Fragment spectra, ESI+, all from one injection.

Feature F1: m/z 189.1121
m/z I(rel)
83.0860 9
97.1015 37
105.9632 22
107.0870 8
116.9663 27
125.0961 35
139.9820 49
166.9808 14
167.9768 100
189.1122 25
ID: Best ion formula, uncertain: C9H17O4+. Some main peaks are unassigned, so the spectrum may be mixed. tR 2.8 min.

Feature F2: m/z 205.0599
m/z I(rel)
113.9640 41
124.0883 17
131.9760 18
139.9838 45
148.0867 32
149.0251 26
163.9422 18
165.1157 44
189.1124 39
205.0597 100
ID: The ion is C6H15NaO4P+. Another ion of the same compound would help confirm this. Some main peaks are unassigned, so the spectrum may be mixed. tR 2.8 min.

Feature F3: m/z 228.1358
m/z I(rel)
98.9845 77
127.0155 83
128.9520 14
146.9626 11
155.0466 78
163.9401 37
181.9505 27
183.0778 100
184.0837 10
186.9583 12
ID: Best ion formula, uncertain: C8H23NO4P+. Another ion of the same compound would help confirm this. tR 2.8 min.
Assigned peaks: 98.9845 H4O4P+; 127.0155 C2H8O4P+; 155.0466 C4H12O4P+ (C4H11N lost); 183.0778 C6H16O4P+ (C2H7N lost)

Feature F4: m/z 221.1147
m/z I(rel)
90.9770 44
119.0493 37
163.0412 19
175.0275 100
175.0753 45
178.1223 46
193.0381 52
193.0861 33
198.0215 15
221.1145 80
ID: Best ion formula, uncertain: C11H18NaO3+. Another ion of the same compound would help confirm this. Some main peaks are unassigned, so the spectrum may be mixed. tR 2.8 min.

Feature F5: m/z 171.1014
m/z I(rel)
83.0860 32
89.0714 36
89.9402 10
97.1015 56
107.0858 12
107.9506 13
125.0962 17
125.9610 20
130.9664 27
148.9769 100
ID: Likely formula C9H14O3 ([M+H]+, ion C9H15O3+). Some main peaks are unassigned, so the spectrum may be mixed. tR 2.8 min.

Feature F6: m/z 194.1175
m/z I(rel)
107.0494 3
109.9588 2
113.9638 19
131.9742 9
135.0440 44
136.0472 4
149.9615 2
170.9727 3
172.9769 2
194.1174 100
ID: Best ion formula, uncertain: C11H16NO2+. tR 2.8 min.
Assigned peaks: 107.0494 C7H7O+ (C4H9NO lost); 135.0440 C8H7O2+ (C3H9N lost); 194.1174 C11H16NO2+ precursor
Ranked candidates for C11H16NO2 [M]+: (4-carboxyphenyl)methyl-trimethylazanium, C[N+](C)(C)Cc1ccc(C(=O)O)cc1, p=0.12; something else, p=0.88

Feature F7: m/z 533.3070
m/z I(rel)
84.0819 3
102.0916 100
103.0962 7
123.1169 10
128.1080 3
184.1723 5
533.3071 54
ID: Fragments with one fitting formula: 123.1169 C9H15+, 102.0916 C5H12NO+. No formula scored well. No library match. tR 2.8 min.

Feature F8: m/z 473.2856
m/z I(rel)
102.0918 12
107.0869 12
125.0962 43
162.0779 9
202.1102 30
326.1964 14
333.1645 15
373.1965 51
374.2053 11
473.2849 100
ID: Fragments with one fitting formula: 162.0779 C7H8N5+, 125.0962 C8H13O+, 102.0918 C5H12NO+. No formula scored well. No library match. tR 2.8 min.

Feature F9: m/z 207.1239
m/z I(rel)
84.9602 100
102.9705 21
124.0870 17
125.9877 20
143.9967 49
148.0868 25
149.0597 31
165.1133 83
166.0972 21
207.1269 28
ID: Best ion formula, uncertain: C10H15N4O+. This spectrum alone may not be enough to confirm it. Some main peaks are unassigned, so the spectrum may be mixed. tR 2.9 min.

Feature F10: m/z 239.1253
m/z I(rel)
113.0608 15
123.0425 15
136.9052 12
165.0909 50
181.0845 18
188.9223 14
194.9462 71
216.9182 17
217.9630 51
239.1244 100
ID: Best ion formula, uncertain: C11H20NaO4+. This spectrum alone may not be enough to confirm it. tR 2.9 min.

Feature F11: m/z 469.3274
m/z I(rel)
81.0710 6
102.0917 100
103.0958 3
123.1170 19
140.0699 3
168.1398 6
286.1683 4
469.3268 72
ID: Fragments with one fitting formula: 123.1170 C9H15+, 102.0917 C5H12NO+. Ranked ion formulas (unconfirmed): C25H45N2O6+ (45% of fragment height). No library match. tR 2.9 min.

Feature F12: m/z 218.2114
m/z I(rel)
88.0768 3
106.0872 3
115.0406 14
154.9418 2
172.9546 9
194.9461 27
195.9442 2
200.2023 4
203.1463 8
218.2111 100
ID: Best ion formula, uncertain: C12H28NO2+. tR 2.9 min.

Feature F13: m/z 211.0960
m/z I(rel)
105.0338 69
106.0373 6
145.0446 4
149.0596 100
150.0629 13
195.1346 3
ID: [M+H]+ of C11H14O4; best candidate, uncertain: 2-(2-Hydroxyethoxy)ethyl benzoate, O=C(OCCOCCO)c1ccccc1. A better scan would help confirm this. tR 3.0 min.
Assigned peaks: 105.0338 C7H5O+; 149.0596 C9H9O2+ (C2H6O2 lost)
Ranked candidates for C11H14O4 [M+H]+: 2-(2-Hydroxyethoxy)ethyl benzoate, O=C(OCCOCCO)c1ccccc1, p=0.55; something else, p=0.45

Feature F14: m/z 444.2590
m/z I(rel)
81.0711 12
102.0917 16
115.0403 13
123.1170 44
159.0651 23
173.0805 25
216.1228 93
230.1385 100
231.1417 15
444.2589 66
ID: Best ion formula, uncertain: C22H38NO8+. tR 3.0 min.
Assigned peaks: 102.0917 C5H12NO+; 123.1170 C9H15+; 159.0651 C7H11O4+; 173.0805 C8H13O4+; 216.1228 C10H18NO4+; 230.1385 C11H20NO4+; 444.2589 C22H38NO8+ precursor
Ranked candidates for C22H37NO8 [M+H]+: CCOC(=O)CCC(=O)OCCN1C(C)(C)CC(OC(=O)CCC(=O)OC)CC1(C)C (in silico), p=0.12; something else, p=0.88

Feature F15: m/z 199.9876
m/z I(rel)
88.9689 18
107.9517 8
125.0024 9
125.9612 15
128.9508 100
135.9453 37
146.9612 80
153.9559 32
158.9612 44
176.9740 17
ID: Likely inorganic or metal-containing ion. tR 3.0 min.

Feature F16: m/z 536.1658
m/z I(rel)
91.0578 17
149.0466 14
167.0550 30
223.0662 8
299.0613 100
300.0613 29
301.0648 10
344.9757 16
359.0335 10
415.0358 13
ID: Likely siloxane background ion. tR 3.0 min.

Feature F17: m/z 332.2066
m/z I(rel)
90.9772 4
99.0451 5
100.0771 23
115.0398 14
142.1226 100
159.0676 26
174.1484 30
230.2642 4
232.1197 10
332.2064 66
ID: Best ion formula, uncertain: C16H30NO6+. tR 3.0 min.
Assigned peaks: 99.0451 C5H7O2+; 115.0398 C5H7O3+; 142.1226 C8H16NO+; 159.0676 C10H9NO+•; 174.1484 C9H20NO2+; 332.2064 C16H30NO6+ precursor

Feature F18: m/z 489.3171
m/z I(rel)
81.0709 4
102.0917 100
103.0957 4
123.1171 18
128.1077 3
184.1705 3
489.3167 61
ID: Fragments with one fitting formula: 123.1171 C9H15+, 102.0917 C5H12NO+. Ranked ion formulas (unconfirmed): C24H45N2O8+ (67% of fragment height). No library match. tR 3.0 min.

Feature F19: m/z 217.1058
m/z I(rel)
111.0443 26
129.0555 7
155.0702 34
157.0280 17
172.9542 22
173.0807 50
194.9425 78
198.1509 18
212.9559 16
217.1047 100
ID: Fragments with one fitting formula: 155.0702 C8H11O3+, 111.0443 C6H7O2+. No formula scored well. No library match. tR 3.1 min.

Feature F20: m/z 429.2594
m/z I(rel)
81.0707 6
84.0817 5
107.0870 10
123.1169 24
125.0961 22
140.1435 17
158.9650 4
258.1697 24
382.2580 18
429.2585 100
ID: Fragments with one fitting formula: 140.1435 C9H18N+, 125.0961 C8H13O+, 123.1169 C9H15+. Ranked ion formulas (unconfirmed): C21H37N2O7+ (41% of fragment height). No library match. tR 3.1 min.

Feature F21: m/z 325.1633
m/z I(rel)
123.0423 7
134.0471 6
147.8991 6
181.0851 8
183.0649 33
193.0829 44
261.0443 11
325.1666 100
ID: Ranked ion formulas (unconfirmed): C11H26N4O5P+ (78% of fragment height). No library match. tR 3.1 min.

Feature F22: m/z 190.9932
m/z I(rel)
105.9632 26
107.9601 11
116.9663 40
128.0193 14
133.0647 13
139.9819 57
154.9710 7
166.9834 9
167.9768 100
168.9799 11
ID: Likely inorganic or metal-containing ion. tR 3.1 min.

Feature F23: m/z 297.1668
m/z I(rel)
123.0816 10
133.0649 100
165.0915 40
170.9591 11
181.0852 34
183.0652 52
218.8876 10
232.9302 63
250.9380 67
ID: Likely inorganic or metal-containing ion. A better scan would help confirm this. tR 3.1 min.

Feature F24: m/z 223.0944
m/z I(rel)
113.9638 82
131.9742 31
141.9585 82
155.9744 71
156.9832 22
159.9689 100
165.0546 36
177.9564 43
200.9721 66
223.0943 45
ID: Likely inorganic or metal-containing ion. tR 3.2 min.

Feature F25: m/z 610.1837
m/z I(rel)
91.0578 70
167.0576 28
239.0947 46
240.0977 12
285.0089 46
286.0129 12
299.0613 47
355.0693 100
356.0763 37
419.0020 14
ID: Likely siloxane background ion. tR 3.2 min.

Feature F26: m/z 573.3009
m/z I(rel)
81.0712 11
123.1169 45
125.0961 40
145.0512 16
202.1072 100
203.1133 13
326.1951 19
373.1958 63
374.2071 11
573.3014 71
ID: Fragments with one fitting formula: 145.0512 C7H5N4+, 125.0961 C8H13O+, 123.1169 C9H15+. No formula scored well. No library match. tR 3.2 min.

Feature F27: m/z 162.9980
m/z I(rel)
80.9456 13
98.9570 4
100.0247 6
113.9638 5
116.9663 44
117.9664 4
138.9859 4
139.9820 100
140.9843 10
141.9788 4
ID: Likely inorganic or metal-containing ion. tR 3.2 min.

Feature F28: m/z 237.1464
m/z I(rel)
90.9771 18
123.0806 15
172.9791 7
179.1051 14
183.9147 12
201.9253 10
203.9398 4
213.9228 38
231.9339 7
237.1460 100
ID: Best ion formula, uncertain: C12H22NaO3+. A better scan would help confirm this. tR 3.2 min.

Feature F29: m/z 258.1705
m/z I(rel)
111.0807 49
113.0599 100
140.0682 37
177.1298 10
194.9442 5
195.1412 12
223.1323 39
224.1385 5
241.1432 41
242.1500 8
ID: Best ion formula, uncertain: C13H24NO4+. A better scan would help confirm this. tR 3.3 min.
Assigned peaks: 111.0807 C7H11O+; 113.0599 C6H9O2+; 223.1323 C13H19O3+ (H2O + NH3 lost); 241.1432 C13H21O4+ (NH3 lost)

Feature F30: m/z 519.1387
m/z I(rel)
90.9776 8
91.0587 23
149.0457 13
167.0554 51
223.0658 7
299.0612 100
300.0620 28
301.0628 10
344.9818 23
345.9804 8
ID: Likely siloxane background ion. tR 3.3 min.

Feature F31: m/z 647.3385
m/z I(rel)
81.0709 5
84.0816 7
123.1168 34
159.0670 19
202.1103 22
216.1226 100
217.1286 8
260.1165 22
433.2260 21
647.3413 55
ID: Fragments with one fitting formula: 159.0670 C8H7N4+, 123.1168 C9H15+. No formula scored well. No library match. tR 3.3 min.

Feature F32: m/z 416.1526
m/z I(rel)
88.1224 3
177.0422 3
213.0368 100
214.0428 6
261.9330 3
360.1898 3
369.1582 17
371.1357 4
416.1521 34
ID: Ranked ion formulas (unconfirmed): C22H26NO5S+ (58% of fragment height). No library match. tR 3.3 min.

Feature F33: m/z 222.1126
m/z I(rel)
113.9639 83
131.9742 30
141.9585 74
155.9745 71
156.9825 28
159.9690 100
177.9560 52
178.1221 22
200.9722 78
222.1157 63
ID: Losses from the precursor: CO2 to 178.1221. No formula scored well. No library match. tR 3.4 min.

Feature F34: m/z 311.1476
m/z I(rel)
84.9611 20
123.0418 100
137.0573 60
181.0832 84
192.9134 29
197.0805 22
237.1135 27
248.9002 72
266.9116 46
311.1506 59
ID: Best ion formula, uncertain: C16H23O6+. Possibly formed in the source. Some main peaks are unassigned, so the spectrum may be mixed. tR 3.4 min.

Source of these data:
Listed for the study as a whole: Homo sapiens, environmental samples
MS platform: Orbitrap (Q-Exactive)
Study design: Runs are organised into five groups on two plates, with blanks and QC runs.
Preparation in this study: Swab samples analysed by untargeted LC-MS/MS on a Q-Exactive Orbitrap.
Material: swab
